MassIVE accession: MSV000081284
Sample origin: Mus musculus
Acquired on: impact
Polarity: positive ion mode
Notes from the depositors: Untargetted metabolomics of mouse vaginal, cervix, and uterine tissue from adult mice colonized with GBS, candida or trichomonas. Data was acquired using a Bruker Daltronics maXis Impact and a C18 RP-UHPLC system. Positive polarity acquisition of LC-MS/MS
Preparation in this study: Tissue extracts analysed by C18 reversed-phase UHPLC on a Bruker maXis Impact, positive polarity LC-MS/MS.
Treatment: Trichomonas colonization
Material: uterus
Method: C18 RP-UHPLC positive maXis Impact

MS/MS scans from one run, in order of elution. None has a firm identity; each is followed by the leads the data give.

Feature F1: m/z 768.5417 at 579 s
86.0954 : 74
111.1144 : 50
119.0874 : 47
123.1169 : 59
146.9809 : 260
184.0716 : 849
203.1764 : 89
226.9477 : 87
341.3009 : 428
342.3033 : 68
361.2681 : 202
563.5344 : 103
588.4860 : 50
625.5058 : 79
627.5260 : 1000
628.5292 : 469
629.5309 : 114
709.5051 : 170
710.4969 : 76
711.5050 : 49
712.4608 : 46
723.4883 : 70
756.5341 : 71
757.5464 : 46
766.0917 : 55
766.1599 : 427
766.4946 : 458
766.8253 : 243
Neutral losses: C2H8NO4P to 627.5260. Low-mass fragments fit 123.1169 C9H15+.

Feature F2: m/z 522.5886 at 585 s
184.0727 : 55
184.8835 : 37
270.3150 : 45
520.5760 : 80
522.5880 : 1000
Reads as inorganic or metal-containing ion. This scan alone may not settle the call. (p = 0.61)

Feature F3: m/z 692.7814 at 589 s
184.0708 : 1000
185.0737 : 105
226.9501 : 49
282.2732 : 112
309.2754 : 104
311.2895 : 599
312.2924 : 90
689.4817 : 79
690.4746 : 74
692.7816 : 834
Reads as inorganic or metal-containing ion. This scan alone may not settle the call. (p = 0.75)

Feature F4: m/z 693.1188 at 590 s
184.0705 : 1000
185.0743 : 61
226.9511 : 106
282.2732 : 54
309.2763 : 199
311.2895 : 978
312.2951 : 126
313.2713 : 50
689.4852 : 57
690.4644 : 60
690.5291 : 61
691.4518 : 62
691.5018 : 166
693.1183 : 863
Reads as inorganic or metal-containing ion. This scan alone may not settle the call. (p = 0.78)

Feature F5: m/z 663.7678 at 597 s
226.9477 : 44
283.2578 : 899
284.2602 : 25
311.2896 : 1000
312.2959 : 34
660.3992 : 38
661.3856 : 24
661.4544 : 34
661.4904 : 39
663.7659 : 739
Reads as inorganic or metal-containing ion. This scan alone may not settle the call. (p = 0.78)

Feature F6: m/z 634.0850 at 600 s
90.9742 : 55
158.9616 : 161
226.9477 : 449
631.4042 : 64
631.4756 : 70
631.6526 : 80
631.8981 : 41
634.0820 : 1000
Reads as inorganic or metal-containing ion. (p = 0.80)

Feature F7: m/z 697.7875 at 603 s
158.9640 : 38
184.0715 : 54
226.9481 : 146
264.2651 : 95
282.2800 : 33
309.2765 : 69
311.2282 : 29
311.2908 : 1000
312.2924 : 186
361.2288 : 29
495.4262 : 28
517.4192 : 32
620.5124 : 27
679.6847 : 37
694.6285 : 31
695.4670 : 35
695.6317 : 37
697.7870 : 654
Reads as inorganic or metal-containing ion. This scan alone may not settle the call. (p = 0.78)

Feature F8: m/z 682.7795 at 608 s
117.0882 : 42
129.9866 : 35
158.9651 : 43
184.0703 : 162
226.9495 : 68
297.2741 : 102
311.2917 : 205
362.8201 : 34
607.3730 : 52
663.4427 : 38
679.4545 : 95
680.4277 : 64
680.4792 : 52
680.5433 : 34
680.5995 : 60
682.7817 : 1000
Reads as inorganic or metal-containing ion. This scan alone may not settle the call. (p = 0.78)

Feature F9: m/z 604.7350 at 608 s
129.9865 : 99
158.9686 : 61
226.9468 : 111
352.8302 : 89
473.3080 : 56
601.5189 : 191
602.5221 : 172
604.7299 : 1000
Reads as inorganic or metal-containing ion. (p = 0.80)

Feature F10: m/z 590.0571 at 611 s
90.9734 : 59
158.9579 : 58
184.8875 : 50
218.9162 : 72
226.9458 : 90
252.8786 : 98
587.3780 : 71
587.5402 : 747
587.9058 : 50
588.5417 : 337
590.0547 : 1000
Reads as inorganic or metal-containing ion. (p = 0.80)

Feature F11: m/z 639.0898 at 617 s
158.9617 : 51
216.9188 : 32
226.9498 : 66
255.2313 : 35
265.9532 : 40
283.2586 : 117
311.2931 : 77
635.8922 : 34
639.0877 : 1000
Reads as inorganic or metal-containing ion. This scan alone may not settle the call. (p = 0.77)

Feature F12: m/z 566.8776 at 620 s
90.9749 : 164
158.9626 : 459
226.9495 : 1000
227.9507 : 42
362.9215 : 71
Reads as inorganic or metal-containing ion. (p = 0.80)

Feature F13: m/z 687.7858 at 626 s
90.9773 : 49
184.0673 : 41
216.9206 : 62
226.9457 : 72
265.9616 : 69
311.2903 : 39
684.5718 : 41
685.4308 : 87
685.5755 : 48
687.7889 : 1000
Reads as inorganic or metal-containing ion. (p = 0.65)

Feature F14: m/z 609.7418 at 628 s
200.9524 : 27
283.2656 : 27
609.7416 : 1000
Reads as inorganic or metal-containing ion. This scan alone may not settle the call. (p = 0.78)

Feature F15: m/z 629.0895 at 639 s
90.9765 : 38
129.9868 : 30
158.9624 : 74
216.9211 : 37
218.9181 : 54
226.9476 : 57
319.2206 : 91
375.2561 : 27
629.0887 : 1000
Reads as inorganic or metal-containing ion. (p = 0.80)

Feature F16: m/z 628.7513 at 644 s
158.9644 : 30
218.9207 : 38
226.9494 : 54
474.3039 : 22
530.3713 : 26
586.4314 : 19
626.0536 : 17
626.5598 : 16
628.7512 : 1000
Reads as inorganic or metal-containing ion. This scan alone may not settle the call. (p = 0.78)

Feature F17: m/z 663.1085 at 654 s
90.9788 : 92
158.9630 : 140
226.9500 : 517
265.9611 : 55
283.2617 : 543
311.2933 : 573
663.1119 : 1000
Reads as inorganic or metal-containing ion. This scan alone may not settle the call. (p = 0.73)

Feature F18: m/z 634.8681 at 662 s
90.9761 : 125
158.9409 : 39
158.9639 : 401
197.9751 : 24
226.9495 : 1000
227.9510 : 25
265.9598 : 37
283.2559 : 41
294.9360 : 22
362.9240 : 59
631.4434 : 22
Reads as inorganic or metal-containing ion. (p = 0.80)

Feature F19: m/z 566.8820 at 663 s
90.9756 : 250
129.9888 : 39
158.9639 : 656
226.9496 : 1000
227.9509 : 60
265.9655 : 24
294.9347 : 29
Reads as inorganic or metal-containing ion. (p = 0.80)
